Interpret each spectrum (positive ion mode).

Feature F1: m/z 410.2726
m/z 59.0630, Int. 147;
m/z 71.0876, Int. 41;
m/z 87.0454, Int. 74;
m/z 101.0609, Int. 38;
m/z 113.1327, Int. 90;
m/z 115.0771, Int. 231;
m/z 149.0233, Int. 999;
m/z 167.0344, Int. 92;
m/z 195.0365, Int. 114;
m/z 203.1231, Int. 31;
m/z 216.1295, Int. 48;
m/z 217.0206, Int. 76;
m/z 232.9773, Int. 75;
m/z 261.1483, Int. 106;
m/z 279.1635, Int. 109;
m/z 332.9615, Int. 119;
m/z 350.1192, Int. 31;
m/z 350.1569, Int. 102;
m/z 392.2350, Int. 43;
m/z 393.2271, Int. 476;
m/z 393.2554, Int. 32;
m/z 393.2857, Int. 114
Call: Small ions: 115.0771 C6H11O2+, 113.1327 C8H17+, 87.0454 C4H7O2+. No formula scored well. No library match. Observed at 14.5 min.

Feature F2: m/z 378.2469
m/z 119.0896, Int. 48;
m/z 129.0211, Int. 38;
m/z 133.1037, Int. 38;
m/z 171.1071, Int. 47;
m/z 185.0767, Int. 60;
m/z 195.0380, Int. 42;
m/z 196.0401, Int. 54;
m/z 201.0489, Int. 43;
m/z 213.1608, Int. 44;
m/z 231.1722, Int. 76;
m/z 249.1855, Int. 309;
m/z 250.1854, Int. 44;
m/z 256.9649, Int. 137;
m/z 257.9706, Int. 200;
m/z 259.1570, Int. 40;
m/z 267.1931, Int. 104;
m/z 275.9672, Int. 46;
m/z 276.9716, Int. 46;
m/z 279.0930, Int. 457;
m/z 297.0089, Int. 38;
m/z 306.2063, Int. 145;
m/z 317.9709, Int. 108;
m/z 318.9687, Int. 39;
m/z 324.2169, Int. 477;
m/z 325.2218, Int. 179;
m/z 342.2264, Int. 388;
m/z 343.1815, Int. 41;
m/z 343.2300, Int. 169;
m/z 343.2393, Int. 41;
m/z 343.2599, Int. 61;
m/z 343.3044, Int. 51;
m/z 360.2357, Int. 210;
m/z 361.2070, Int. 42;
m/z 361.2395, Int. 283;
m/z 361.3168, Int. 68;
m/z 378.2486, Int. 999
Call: Ion formula probably C18H36NO7+. A better scan would help confirm this. Observed at 15.3 min.

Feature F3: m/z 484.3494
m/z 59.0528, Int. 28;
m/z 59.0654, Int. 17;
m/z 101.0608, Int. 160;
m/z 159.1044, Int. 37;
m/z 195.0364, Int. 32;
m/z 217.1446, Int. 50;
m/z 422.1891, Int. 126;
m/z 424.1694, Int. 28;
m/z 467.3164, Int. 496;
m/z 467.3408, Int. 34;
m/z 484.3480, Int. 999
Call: Formula candidates: C27H51NO4P+ (score 0.63, explains 61%). If right, neutral C27H50NO4P, [M+H]+. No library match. Observed at 15.7 min.

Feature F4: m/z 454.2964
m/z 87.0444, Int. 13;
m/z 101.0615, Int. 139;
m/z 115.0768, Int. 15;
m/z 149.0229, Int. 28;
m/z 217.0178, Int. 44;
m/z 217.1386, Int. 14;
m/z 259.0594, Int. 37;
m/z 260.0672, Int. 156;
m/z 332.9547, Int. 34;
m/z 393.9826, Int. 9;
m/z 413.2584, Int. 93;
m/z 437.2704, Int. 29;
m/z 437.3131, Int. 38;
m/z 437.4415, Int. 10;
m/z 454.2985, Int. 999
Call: Small ions: 115.0768 C6H11O2+, 101.0615 C5H9O2+, 87.0444 C4H7O2+. No formula scored well. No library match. Observed at 17.8 min.

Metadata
Method: positive mode
Run type: pooled QC
Data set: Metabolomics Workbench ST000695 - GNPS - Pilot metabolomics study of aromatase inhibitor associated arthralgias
